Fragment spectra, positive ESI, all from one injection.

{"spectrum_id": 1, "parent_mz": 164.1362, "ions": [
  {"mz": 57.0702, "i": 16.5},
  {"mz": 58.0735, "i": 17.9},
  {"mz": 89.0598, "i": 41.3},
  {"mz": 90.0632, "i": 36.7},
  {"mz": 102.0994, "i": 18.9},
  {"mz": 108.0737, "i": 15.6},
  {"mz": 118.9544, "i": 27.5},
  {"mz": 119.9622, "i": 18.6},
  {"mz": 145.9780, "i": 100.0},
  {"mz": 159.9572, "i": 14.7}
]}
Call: Losses from the precursor: C4H8 to 108.0737. Retention time: 36.6 min.

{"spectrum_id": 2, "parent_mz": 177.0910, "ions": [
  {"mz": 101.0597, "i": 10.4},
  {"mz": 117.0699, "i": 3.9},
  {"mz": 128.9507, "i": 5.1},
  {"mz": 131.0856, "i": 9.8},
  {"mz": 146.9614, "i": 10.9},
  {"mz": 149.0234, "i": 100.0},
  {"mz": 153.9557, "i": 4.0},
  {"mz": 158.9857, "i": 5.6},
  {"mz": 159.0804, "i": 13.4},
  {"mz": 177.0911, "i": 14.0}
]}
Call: Ion formula C11H13O2+; adduct and structure open. Much of the strong signal is not assigned to this ion. Retention time: 36.7 min.

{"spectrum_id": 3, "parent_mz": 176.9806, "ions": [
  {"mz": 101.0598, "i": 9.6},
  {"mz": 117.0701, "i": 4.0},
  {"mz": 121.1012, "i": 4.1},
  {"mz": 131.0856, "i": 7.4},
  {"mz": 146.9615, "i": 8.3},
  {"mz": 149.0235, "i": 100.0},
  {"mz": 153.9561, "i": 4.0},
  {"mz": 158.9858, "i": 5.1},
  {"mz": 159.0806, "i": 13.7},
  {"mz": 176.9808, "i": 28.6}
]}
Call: Not annotated. Retention time: 36.9 min.

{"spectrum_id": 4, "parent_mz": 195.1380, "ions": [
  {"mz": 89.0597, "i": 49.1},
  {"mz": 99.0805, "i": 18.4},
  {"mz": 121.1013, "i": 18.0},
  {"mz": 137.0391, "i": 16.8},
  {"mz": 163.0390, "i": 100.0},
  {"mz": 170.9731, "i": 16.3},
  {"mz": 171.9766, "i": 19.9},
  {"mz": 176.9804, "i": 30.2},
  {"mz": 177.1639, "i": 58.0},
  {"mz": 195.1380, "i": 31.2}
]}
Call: Likely formula C12H18O2 ([M+H]+, ion C12H19O2+). Much of the strong signal is not assigned to this ion. Retention time: 37.0 min.

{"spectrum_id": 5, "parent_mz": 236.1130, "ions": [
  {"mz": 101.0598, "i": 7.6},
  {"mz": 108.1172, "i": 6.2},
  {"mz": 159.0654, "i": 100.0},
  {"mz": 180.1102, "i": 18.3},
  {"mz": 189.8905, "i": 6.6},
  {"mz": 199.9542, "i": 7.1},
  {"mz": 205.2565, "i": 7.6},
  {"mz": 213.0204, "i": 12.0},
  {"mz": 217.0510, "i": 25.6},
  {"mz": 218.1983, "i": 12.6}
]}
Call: Tentatively triacetin, CC(=O)OCC(COC(C)=O)OC(C)=O (C9H14O6, [M+NH4]+). This spectrum alone may not be enough to confirm it. Estimated probability 0.54. Retention time: 37.2 min.
Candidates for C9H14O6 [M+NH4]+, with the chance of each: triacetin, CC(=O)OCC(COC(C)=O)OC(C)=O, p=0.54; 1,1-diacetyloxypropan-2-yl acetate, CC(=O)OC(C)C(OC(C)=O)OC(C)=O, p=0.06; other, p=0.40
Annotated peaks: 159.0654: C7H11O4+ (loss of C2H7NO2); 101.0598: C5H9O2+ (loss of C4H9NO4)

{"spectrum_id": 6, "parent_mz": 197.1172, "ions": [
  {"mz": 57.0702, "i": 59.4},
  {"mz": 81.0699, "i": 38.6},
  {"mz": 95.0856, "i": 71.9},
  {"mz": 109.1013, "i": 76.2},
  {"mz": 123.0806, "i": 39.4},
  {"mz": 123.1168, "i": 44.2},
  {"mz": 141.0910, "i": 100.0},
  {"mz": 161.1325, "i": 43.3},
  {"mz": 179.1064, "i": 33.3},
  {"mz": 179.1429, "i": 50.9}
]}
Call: Likely formula C11H16O3 ([M+H]+, ion C11H17O3+). Estimated probability 0.82. Retention time: 37.3 min.
Annotated peaks: 179.1064: C11H15O2+ (loss of H2O); 141.0910: C8H13O2+ (loss of C3H4O); 123.1168: C9H15+ (loss of C2H2O3); 123.0806: C8H11O+ (loss of C3H6O2); 109.1013: C8H13+ (loss of C3H4O3); 95.0856: C7H11+ (loss of C4H6O3); 81.0699: C6H9+ (loss of C5H8O3); 57.0702: C4H9+ (loss of C7H8O3)

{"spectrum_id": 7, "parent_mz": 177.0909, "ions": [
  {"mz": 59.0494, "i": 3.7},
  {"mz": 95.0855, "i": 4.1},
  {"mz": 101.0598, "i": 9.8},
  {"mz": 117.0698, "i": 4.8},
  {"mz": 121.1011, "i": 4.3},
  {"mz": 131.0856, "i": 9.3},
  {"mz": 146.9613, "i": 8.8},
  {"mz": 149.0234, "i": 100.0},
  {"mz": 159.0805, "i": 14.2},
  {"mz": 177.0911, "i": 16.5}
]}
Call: Ion formula C11H13O2+; adduct and structure open. Much of the strong signal is not assigned to this ion. Retention time: 37.5 min.

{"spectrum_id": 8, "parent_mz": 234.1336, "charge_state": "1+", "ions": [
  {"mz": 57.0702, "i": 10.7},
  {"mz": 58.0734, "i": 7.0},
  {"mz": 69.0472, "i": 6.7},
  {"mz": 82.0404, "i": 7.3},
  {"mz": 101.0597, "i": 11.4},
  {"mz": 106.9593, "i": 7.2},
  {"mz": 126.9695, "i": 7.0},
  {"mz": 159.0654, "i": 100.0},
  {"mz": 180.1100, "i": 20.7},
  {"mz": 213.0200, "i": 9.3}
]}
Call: Likely formula C10H16O5 ([M+NH4]+, ion C10H20NO5+). Estimated probability 0.86. Retention time: 37.6 min.
Candidates for C10H16O5 [M+NH4]+, with the chance of each: (2-acetyloxy-3-prop-2-enoxypropyl) acetate, C=CCOCC(COC(C)=O)OC(C)=O, p=0.16; other, p=0.84
Annotated peaks: 159.0654: C7H11O4+ (loss of C3H9NO); 101.0597: C5H9O2+ (loss of C5H11NO3); 57.0702: C4H9+ (loss of C6H11NO5)

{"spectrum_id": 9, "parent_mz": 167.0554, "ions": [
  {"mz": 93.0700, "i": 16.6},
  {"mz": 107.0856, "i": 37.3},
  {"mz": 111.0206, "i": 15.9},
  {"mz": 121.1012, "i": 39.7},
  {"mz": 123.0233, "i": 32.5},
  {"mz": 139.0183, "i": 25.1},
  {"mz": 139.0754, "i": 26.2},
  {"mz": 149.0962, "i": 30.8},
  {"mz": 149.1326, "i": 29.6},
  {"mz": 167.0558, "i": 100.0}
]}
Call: Not annotated. Retention time: 37.6 min.

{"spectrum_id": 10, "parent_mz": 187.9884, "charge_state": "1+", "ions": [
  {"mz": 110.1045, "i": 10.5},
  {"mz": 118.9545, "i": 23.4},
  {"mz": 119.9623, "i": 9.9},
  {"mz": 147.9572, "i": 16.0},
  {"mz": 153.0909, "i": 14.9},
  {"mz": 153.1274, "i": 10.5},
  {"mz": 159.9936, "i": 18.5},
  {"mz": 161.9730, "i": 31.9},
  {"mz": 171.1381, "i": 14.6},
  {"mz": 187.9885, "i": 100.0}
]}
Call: Losses from the precursor: CO to 159.9936. Retention time: 37.7 min.

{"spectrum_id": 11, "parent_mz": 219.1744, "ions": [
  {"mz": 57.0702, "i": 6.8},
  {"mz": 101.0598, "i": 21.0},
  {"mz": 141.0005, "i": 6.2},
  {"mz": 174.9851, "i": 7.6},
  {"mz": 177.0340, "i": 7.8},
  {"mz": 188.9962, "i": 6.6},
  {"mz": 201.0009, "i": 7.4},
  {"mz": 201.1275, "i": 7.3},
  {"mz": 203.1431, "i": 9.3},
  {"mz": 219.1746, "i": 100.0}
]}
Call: Ion formula probably C15H23O+. Retention time: 37.7 min.

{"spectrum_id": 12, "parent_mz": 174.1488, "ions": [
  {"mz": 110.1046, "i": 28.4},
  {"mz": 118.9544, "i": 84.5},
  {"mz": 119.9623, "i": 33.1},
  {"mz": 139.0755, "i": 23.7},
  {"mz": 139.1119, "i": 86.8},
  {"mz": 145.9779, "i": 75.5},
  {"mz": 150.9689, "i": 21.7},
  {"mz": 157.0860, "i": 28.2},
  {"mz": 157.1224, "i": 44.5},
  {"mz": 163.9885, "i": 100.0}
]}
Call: Likely formula C9H16O2 ([M+NH4]+, ion C9H20NO2+). Much of the strong signal is not assigned to this ion. Retention time: 37.9 min.

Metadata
Listed for the study as a whole: Synechococcus, environmental samples
Mass spectrometer: Q Exactive HF
Preparation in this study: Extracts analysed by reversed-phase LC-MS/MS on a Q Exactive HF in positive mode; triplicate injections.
Run details: method: positive mode LC-MS/MS, Q Exactive HF
Project: DOM Interlab-LCMS 2021 - Lab24
